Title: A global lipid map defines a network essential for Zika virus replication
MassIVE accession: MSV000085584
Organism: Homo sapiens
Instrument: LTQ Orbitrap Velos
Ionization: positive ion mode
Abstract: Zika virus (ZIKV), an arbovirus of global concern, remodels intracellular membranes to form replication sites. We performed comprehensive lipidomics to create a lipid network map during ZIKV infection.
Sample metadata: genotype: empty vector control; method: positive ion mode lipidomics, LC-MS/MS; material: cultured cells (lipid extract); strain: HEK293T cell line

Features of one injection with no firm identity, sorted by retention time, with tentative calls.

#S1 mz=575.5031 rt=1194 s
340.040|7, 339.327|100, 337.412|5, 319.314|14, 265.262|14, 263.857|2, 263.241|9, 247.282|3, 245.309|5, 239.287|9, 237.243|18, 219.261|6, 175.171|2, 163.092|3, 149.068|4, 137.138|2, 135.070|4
Ion formula probably C37H67O4+. (p = 0.76).
Peak assignments: 339.327 C22H43O2+

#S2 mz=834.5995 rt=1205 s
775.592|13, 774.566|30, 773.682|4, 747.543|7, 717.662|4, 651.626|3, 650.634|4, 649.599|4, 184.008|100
Ion formula probably C48H85NO8P+.

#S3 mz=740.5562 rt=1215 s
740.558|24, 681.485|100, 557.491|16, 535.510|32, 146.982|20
A weak lead: PC O-32:1, C40H80NO7P, [M+Na]+. (p = 0.55).
Peak assignments: 146.982 C2H5NaO4P+; 535.510 C35H67O3+; 557.491 C35H66NaO3+ (loss of C5H14NO4P); 681.485 C37H71NaO7P+ (loss of C3H9N); 740.558 precursor

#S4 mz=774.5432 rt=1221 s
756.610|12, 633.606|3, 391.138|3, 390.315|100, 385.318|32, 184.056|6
Ion formula C45H77NO7P+; adduct and structure open. This scan alone may not settle the call. (p = 0.97).
Peak assignments: 390.315 C21H45NO3P+

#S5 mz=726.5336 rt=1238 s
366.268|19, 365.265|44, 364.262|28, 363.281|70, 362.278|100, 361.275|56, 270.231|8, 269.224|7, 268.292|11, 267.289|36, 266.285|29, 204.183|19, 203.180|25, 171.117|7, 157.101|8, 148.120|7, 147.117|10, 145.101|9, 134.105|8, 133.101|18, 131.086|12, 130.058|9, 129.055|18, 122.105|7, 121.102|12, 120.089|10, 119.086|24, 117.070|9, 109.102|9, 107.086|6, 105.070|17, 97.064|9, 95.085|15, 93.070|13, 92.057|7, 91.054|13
Ion formula C41H75NO7P+; adduct and structure open. The selected precursor is its M+2 isotope peak. (p = 0.93)

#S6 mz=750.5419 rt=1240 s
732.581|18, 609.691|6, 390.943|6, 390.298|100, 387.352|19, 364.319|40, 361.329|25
Ion formula C43H77NO7P+; adduct and structure open. This scan alone may not settle the call.

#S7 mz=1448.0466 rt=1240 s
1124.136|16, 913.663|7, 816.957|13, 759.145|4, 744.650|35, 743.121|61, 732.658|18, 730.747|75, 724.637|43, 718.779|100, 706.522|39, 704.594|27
Ion formula C82H149N2O14P2+; adduct and structure open. Another ion of the same compound would help confirm this. Some main peaks are unassigned, so the spectrum may be mixed.

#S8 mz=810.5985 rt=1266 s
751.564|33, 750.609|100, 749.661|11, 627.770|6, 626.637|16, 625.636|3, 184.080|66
Ion formula probably C46H85NO8P+. This scan alone may not settle the call.

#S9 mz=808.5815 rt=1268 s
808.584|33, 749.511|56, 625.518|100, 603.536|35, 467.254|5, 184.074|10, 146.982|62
Ion formula probably C44H84NNaO8P+. Class: Glycerophospholipids. (p = 0.64).
Peak assignments: 146.982 C2H5NaO4P+; 467.254 C23H41NaO6P+; 603.536 C39H71O4+; 749.511 C41H75NaO8P+ (loss of C3H9N); 808.584 precursor

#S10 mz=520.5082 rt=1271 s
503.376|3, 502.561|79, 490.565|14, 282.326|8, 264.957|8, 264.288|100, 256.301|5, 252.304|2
Ion formula C34H66NO2+; adduct and structure open. This scan alone may not settle the call. Some main peaks are unassigned, so the spectrum may be mixed.

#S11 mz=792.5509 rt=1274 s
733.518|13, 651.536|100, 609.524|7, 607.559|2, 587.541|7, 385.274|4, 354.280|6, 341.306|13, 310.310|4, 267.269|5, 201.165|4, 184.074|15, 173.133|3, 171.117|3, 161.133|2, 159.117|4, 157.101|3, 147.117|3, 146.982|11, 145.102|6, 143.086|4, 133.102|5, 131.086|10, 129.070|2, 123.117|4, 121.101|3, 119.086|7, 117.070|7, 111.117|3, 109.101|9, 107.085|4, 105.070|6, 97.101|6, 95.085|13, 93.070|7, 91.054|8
Ion formula probably C43H80NNaO8P+. (p = 0.72).
Peak assignments: 91.054 C7H7+; 93.070 C7H9+; 95.085 C7H11+; 97.101 C7H13+; 105.070 C8H9+; 107.085 C8H11+; 109.101 C8H13+; 117.070 C9H9+; 119.086 C9H11+; 131.086 C10H11+; 133.102 C10H13+; 145.102 C11H13+; 146.982 C2H5NaO4P+; 267.269 C18H35O+; 341.306 C21H41O3+; 354.280 C24H36NO+; 385.274 C25H37O3+; 587.541 C39H71O3+; 651.536 C39H74NO4P+•

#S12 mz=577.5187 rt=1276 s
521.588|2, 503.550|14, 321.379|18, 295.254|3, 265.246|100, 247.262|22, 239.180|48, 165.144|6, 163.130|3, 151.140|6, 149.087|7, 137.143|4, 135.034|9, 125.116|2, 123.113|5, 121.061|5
Ion formula C37H69O4+; adduct and structure open. This scan alone may not settle the call. Some main peaks are unassigned, so the spectrum may be mixed.

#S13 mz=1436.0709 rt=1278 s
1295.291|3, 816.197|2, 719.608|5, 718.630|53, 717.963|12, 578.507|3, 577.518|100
Ion formula probably C78H153N2O16P2+. Another ion of the same compound would help confirm this. Some main peaks are unassigned, so the spectrum may be mixed.

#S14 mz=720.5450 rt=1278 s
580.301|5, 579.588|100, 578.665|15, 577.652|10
Ion formula probably C39H77NO8P+. The selected precursor is its M+2 isotope peak.

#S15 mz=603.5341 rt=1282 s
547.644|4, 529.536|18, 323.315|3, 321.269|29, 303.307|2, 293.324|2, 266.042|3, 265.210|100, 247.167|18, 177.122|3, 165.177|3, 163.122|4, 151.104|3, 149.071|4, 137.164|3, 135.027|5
Ion formula C39H71O4+; adduct and structure open. This scan alone may not settle the call. Some main peaks are unassigned, so the spectrum may be mixed.

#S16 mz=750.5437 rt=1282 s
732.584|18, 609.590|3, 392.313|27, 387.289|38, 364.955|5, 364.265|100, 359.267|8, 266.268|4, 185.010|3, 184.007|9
Ion formula probably C43H77NO7P+. Class: Glycerophospholipids. (p = 0.87).
Peak assignments: 364.265 C25H34NO+; 387.289 C25H39O3+
